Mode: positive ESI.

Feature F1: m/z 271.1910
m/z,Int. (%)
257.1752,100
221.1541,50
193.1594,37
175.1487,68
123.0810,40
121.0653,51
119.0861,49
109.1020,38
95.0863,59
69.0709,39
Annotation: C15H27O4+; most likely C15H26O4 as [M+H]+. No structure assigned. Estimated probability 0.86. tR 11.1 min.
Annotated peaks: 69.0709 C5H9+; 95.0863 C7H11+; 109.1020 C8H13+; 119.0861 C9H11+; 121.0653 C8H9O+; 175.1487 C13H19+ loss of C2H8O4; 193.1594 C13H21O+ loss of C2H6O3; 221.1541 C14H21O2+ loss of CH6O2; 257.1752 C14H25O4+ loss of CH2

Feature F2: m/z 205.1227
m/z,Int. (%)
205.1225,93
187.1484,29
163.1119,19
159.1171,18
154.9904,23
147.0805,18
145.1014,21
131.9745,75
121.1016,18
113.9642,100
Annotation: Ion formula C13H17O2+; adduct and structure open. A better scan would help confirm this. tR 11.2 min.

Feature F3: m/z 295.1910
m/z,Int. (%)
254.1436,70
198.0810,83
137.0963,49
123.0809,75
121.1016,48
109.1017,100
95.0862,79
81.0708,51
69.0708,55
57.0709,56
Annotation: C17H27O4+; most likely C17H26O4 as [M+H]+. No structure assigned. Estimated probability 0.87. tR 11.2 min.
Annotated peaks: 57.0709 C4H9+; 69.0708 C5H9+; 81.0708 C6H9+; 95.0862 C7H11+; 109.1017 C8H13+; 137.0963 C9H13O+

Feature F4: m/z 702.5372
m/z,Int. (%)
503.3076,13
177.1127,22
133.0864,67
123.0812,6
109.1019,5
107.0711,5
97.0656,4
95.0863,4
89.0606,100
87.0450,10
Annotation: C35H76NO12+; most likely C35H72O12 as [M+NH4]+. No structure assigned. Estimated probability 0.83. tR 11.1 min.
Possible structures for C35H72O12 [M+NH4]+ (probability): CCCCCCCCCCCCCOCCOCCOCCOCCOCCOCCOCCOCCOCCOCCOCCO (46%); CC(C)CCCCCCCCCCOCCOCCOCCOCCOCCOCCOCCOCCOCCOCCOCCO (4%); not listed (50%)
Annotated peaks: 87.0450 C4H7O2+; 89.0606 C4H9O2+; 95.0863 C7H11+; 97.0656 C6H9O+; 107.0711 C4H11O3+; 109.1019 C8H13+; 177.1127 C8H17O4+; 503.3076 C22H47O12+

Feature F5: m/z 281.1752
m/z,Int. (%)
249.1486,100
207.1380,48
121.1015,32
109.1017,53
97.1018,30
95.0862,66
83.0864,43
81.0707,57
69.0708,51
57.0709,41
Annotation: C16H25O4+; most likely C16H24O4 as [M+H]+. No structure assigned. Estimated probability 0.83. tR 11.2 min.
Annotated peaks: 57.0709 C4H9+; 69.0708 C5H9+; 81.0707 C6H9+; 83.0864 C6H11+; 95.0862 C7H11+; 97.1018 C7H13+; 109.1017 C8H13+; 207.1380 C13H19O2+ loss of C3H6O2; 249.1486 C15H21O3+ loss of CH4O

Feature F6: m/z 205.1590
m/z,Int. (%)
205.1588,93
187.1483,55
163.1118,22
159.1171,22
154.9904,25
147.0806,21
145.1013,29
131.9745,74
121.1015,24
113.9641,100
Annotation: Ion formula C14H21O+; adduct and structure open. Estimated probability 1.00. tR 11.2 min.
Annotated peaks: 145.1013 C11H13+ loss of C3H8O; 147.0806 C10H11O+ loss of C4H10; 159.1171 C12H15+ loss of C2H6O; 163.1118 C11H15O+ loss of C3H6; 187.1483 C14H19+ loss of H2O; 205.1588 precursor

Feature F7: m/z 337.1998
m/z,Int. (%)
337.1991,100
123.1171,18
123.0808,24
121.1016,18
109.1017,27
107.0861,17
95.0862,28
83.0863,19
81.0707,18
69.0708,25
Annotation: Best ion formula, uncertain: C17H30NaO5+. Another ion of the same compound would help confirm this. Estimated probability 0.66. tR 11.1 min.
Annotated peaks: 69.0708 C5H9+; 81.0707 C6H9+; 83.0863 C6H11+; 95.0862 C7H11+; 107.0861 C8H11+; 109.1017 C8H13+; 123.1171 C9H15+; 337.1991 precursor

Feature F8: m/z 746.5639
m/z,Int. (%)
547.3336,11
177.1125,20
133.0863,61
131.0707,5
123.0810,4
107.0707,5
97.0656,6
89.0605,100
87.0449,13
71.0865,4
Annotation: Best ion formula, uncertain: C37H80NO13+. Class: Organooxygen compounds. Estimated probability 0.66. tR 11.1 min.
Possible structures for C37H76O13 [M+NH4]+ (probability): CCCCCCCCCCCCCOCCOCCOCCOCCOCCOCCOCCOCCOCCOCCOCCOCCO (16%); CCCCCCCCCCCC(C)OCCOCCOCCOCCOCCOCCOCCOCCOCCOCCOCCOCCO (in silico) (6%); not listed (78%)
Annotated peaks: 71.0865 C5H11+; 87.0449 C4H7O2+; 89.0605 C4H9O2+; 97.0656 C6H9O+; 107.0707 C4H11O3+; 131.0707 C6H11O3+; 177.1125 C8H17O4+; 547.3336 C24H51O13+

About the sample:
Listed for the study as a whole: Synechococcus, environmental samples
Mass spectrometer: Q Exactive
Material: marine DOM
Method: Pos mode, MS2
Dataset: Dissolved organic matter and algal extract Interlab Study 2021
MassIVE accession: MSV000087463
